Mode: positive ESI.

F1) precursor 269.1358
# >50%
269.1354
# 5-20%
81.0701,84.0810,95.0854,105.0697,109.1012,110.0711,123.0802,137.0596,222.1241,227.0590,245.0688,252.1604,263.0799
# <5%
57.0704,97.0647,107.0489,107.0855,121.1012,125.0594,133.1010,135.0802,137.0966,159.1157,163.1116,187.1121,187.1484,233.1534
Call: By mass alone: 109.1012 C8H13+, 107.0855 C8H11+, 105.0697 C8H9+, 95.0854 C7H11+, 84.0810 C5H10N+, 81.0701 C6H9+, 57.0704 C4H9+. Commonly read as 84.0810 (lysine or pipecolate immonium), though other structures fit. No confident formula. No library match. tR 2.7 min.

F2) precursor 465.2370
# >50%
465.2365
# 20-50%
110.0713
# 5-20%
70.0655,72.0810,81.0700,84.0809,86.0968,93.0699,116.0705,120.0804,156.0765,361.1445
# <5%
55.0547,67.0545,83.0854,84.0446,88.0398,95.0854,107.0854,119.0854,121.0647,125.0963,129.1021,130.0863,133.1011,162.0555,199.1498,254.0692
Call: Tentative composition C25H34N2NaO5+. Another ion of the same compound would help confirm this. Confidence 0.57. tR 2.8 min.
Fragment ions: 55.0547 C4H7+; 67.0545 C5H7+; 70.0655 C4H8N+; 72.0810 C4H10N+; 81.0700 C6H9+; 83.0854 C6H11+; 84.0446 C4H6NO+; 84.0809 C5H10N+; 86.0968 C5H12N+; 88.0398 C3H6NO2+; 93.0699 C7H9+; 95.0854 C7H11+; 107.0854 C8H11+; 116.0705 C5H10NO2+; 119.0854 C9H11+; 120.0804 C8H10N+; 121.0647 C8H9O+; 125.0963 C8H13O+; 129.1021 C6H13N2O+; 130.0863 C6H12NO2+; 162.0555 C9H8NO2+; 465.2365 precursor

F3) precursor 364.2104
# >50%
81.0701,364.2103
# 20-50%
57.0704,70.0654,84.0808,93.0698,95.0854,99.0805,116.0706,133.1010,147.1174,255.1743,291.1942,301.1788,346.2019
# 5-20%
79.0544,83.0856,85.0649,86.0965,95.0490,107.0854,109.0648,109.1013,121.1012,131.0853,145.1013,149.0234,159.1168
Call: Tentative composition C20H30NO5+. This scan alone may not settle the call. Confidence 0.69. tR 2.8 min.
Fragment ions: 57.0704 C4H9+; 70.0654 C4H8N+; 79.0544 C6H7+; 81.0701 C6H9+; 83.0856 C6H11+; 84.0808 C5H10N+; 85.0649 C5H9O+; 86.0965 C5H12N+; 93.0698 C7H9+; 95.0490 C6H7O+; 95.0854 C7H11+; 99.0805 C6H11O+; 107.0854 C8H11+; 109.0648 C7H9O+; 109.1013 C8H13+; 116.0706 C5H10NO2+; 131.0853 C10H11+; 145.1013 C11H13+; 147.1174 C11H15+; 149.0234 C8H5O3+; 159.1168 C12H15+; 255.1743 C18H23O+ loss of C2H7NO4; 291.1942 C18H27O3+ loss of C2H3NO2; 301.1788 C19H25O3+ loss of CH5NO2; 346.2019 C20H28NO4+ loss of H2O; 364.2103 precursor

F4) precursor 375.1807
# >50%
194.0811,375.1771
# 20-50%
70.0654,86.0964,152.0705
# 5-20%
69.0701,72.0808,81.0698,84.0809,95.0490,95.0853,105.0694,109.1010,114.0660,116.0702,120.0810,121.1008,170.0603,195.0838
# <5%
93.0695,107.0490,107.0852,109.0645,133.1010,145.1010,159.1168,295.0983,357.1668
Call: By mass alone: 120.0810 C8H10N+, 116.0702 C5H10NO2+, 109.1010 C8H13+, 105.0694 C8H9+, 95.0853 C7H11+, 86.0964 C5H12N+, 84.0809 C5H10N+, 81.0698 C6H9+, 72.0808 C4H10N+, 70.0654 C4H8N+, 69.0701 C5H9+. Commonly read as 120.0810 (phenylalanine immonium), 86.0964 (leucine or isoleucine immonium), 84.0809 (lysine or pipecolate immonium), though other structures fit. Ranked ion formulas (unconfirmed): C22H23N4O2+ 0.48. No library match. tR 2.7 min.

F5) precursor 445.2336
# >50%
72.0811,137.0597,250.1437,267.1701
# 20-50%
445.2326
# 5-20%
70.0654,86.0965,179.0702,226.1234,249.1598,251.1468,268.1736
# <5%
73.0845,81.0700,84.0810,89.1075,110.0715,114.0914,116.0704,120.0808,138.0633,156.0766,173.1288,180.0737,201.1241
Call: Tentatively JBIR-94, COc1cc(CCC(=O)NCCCCNC(=O)CCc2ccc(O)c(OC)c2)ccc1O (C24H32N2O6, [M+H]+). Class: Phenols. Confidence 0.69. tR 2.8 min.
Fragment ions: 70.0654 C4H8N+; 72.0811 C4H10N+; 84.0810 C5H10N+; 86.0965 C5H12N+; 137.0597 C8H9O2+; 179.0702 C10H11O3+; 226.1234 C15H16NO+; 249.1598 C14H21N2O2+ loss of C10H12O4; 250.1437 C14H20NO3+ loss of C10H13NO3; 267.1701 C14H23N2O3+ loss of C10H10O3; 445.2326 precursor
Candidates for C24H32N2O6 [M+H]+, with the chance of each: JBIR-94, COc1cc(CCC(=O)NCCCCNC(=O)CCc2ccc(O)c(OC)c2)ccc1O: 0.69; something else: 0.31

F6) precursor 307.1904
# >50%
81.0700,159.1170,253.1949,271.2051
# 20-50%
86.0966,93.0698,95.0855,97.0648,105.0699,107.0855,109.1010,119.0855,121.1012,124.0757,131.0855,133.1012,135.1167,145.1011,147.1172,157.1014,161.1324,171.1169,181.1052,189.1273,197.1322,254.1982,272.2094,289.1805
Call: Neutral losses: H2O to 289.1805, C6H10O4 to 161.1324. By mass alone: 171.1169 C13H15+, 161.1324 C12H17+, 159.1170 C12H15+, 157.1014 C12H13+, 147.1172 C11H15+, 145.1011 C11H13+, 135.1167 C10H15+, 131.0855 C10H11+, 119.0855 C9H11+, 109.1010 C8H13+, 107.0855 C8H11+, 105.0699 C8H9+, 95.0855 C7H11+, 93.0698 C7H9+, 86.0966 C5H12N+, 81.0700 C6H9+. Commonly read as 86.0966 (leucine or isoleucine immonium), though other structures fit. No confident formula. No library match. tR 2.8 min.

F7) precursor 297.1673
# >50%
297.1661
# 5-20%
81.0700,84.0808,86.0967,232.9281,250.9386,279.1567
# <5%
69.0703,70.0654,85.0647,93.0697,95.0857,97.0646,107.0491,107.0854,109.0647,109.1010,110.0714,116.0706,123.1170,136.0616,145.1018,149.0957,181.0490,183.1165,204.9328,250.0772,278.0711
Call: Neutral losses: H2O to 279.1567. By mass alone: 145.1018 C11H13+, 123.1170 C9H15+, 116.0706 C5H10NO2+, 109.1010 C8H13+, 107.0854 C8H11+, 95.0857 C7H11+, 93.0697 C7H9+, 86.0967 C5H12N+, 84.0808 C5H10N+, 81.0700 C6H9+, 70.0654 C4H8N+, 69.0703 C5H9+. Commonly read as 86.0967 (leucine or isoleucine immonium), 84.0808 (lysine or pipecolate immonium), 70.0654 (proline immonium), though other structures fit. No confident formula. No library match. tR 2.8 min.

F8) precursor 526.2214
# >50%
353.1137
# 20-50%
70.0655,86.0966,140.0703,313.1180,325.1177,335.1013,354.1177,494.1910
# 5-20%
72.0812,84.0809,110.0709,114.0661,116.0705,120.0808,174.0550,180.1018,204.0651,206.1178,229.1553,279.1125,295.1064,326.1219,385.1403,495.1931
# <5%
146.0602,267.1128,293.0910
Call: Tentative composition C27H32N3O8+. Confidence 0.53. tR 2.8 min.
Fragment ions: 70.0655 C4H8N+; 72.0812 C4H10N+; 84.0809 C5H10N+; 86.0966 C5H12N+; 110.0709 C5H8N3+; 114.0661 C4H8N3O+; 116.0705 C5H10NO2+; 120.0808 C8H10N+; 140.0703 C7H10NO2+; 146.0602 C9H8NO+; 174.0550 C10H8NO2+; 180.1018 C10H14NO2+; 204.0651 C11H10NO3+; 206.1178 C12H16NO2+; 229.1553 C11H21N2O3+; 267.1128 C16H15N2O2+; 279.1125 C17H15N2O2+; 293.0910 C17H13N2O3+; 295.1064 C17H15N2O3+; 313.1180 C17H17N2O4+; 325.1177 C18H17N2O4+; 335.1013 C19H15N2O4+ loss of C8H17NO4; 353.1137 C19H17N2O5+ loss of C8H15NO3; 385.1403 C20H21N2O6+ loss of C7H11NO2; 494.1910 C26H28N3O7+ loss of CH4O

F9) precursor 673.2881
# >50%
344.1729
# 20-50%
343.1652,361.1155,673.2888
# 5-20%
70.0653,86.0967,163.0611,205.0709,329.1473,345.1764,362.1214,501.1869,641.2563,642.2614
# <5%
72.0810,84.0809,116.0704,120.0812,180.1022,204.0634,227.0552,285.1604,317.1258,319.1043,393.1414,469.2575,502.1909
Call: Tentative composition C34H42N4NaO9+. This scan alone may not settle the call. Confidence 0.65. tR 2.8 min.
Fragment ions: 70.0653 C4H8N+; 72.0810 C4H10N+; 86.0967 C5H12N+; 116.0704 C5H10NO2+; 120.0812 C8H10N+; 180.1022 C10H14NO2+; 204.0634 C9H11NNaO3+; 344.1729 C20H23N3NaO+; 641.2563 C33H38N4NaO8+ loss of CH4O; 673.2888 precursor

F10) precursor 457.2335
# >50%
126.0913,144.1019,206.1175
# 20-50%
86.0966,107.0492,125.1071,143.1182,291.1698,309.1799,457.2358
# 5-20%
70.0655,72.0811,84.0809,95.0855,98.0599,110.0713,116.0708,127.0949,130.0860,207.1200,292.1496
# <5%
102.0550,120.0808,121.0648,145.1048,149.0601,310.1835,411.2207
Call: Tentative composition C25H33N2O6+. Confidence 0.50. tR 2.8 min.
Fragment ions: 70.0655 C4H8N+; 72.0811 C4H10N+; 84.0809 C5H10N+; 86.0966 C5H12N+; 95.0855 C7H11+; 98.0599 C5H8NO+; 102.0550 C4H8NO2+; 107.0492 C7H7O+; 116.0708 C5H10NO2+; 120.0808 C8H10N+; 125.1071 C7H13N2+; 126.0913 C7H12NO+; 130.0860 C6H12NO2+; 143.1182 C7H15N2O+; 144.1019 C7H14NO2+; 149.0601 C9H9O2+; 206.1175 C12H16NO2+; 291.1698 C16H23N2O3+ loss of C9H10O3; 309.1799 C16H25N2O4+ loss of C9H8O2; 457.2358 precursor
Candidates for C25H32N2O6 [M+H]+, with the chance of each: O=C(O)CCCN(CCCNC(=O)CCc1ccc(O)cc1)C(=O)CCc1ccc(O)cc1 (in silico): 0.12; something else: 0.88

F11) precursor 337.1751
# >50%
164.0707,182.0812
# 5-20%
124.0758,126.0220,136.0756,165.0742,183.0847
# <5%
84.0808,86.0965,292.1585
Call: Tentative composition C17H25N2O5+. Another ion of the same compound would help confirm this. Confidence 0.63. tR 2.8 min.
Fragment ions: 124.0758 C7H10NO+; 136.0756 C8H10NO+; 164.0707 C9H10NO2+ loss of C8H15NO3; 182.0812 C9H12NO3+ loss of C8H13NO2

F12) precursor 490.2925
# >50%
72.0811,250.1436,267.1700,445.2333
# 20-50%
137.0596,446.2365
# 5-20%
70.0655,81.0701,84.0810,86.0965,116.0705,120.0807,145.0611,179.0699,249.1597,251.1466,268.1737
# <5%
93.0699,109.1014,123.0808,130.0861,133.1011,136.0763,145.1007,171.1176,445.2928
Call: Tentative composition C26H40N3O6+. Confidence 0.55. tR 2.8 min.
Fragment ions: 70.0655 C4H8N+; 72.0811 C4H10N+; 81.0701 C6H9+; 84.0810 C5H10N+; 86.0965 C5H12N+; 116.0705 C5H10NO2+; 120.0807 C8H10N+; 137.0596 C8H9O2+; 145.0611 C5H9N2O3+; 179.0699 C10H11O3+; 249.1597 C14H21N2O2+; 250.1436 C14H20NO3+; 267.1700 C14H23N2O3+; 445.2333 C24H33N2O6+ loss of C2H7N

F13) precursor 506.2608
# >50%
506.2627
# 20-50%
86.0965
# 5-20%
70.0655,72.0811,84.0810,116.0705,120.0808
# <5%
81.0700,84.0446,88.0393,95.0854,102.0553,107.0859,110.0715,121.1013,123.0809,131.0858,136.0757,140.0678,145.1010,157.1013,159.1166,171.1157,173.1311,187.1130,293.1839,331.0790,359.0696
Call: By mass alone: 159.1166 C12H15+, 157.1013 C12H13+, 145.1010 C11H13+, 131.0858 C10H11+, 123.0809 C8H11O+, 120.0808 C8H10N+, 116.0705 C5H10NO2+, 107.0859 C8H11+, 102.0553 C4H8NO2+, 95.0854 C7H11+, 88.0393 C3H6NO2+, 86.0965 C5H12N+, 84.0810 C5H10N+, 84.0446 C4H6NO+, 81.0700 C6H9+, 72.0811 C4H10N+, 70.0655 C4H8N+. Commonly read as 120.0808 (phenylalanine immonium), 86.0965 (leucine or isoleucine immonium), 84.0810 (lysine or pipecolate immonium), though other structures fit. Ranked ion formulas (unconfirmed): C23H40NO11+ 0.34. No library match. tR 2.8 min.

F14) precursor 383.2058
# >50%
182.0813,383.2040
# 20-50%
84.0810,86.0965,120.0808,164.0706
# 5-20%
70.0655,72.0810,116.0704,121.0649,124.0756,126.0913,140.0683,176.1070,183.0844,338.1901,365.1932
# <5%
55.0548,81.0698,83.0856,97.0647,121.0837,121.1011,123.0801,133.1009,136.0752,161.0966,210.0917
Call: By mass alone: 120.0808 C8H10N+, 116.0704 C5H10NO2+, 86.0965 C5H12N+, 84.0810 C5H10N+, 81.0698 C6H9+, 72.0810 C4H10N+, 70.0655 C4H8N+. Commonly read as 120.0808 (phenylalanine immonium), 86.0965 (leucine or isoleucine immonium), 84.0810 (lysine or pipecolate immonium), though other structures fit. No confident formula. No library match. tR 2.8 min.

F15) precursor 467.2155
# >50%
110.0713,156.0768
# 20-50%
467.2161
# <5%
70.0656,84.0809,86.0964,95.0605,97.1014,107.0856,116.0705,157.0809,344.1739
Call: Tentative composition C24H32N2NaO6+. Another ion of the same compound would help confirm this. tR 2.8 min.

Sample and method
Organism or sample type: Mus musculus
Mass spectrometer: Q Exactive
Study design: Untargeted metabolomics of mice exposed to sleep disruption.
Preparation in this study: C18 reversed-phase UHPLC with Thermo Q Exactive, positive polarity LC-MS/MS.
Treatment: sleep disruption (group not specified)
Method: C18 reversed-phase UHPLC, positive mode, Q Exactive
Strain: C57BL/6N
Project: ONR MouseStudy
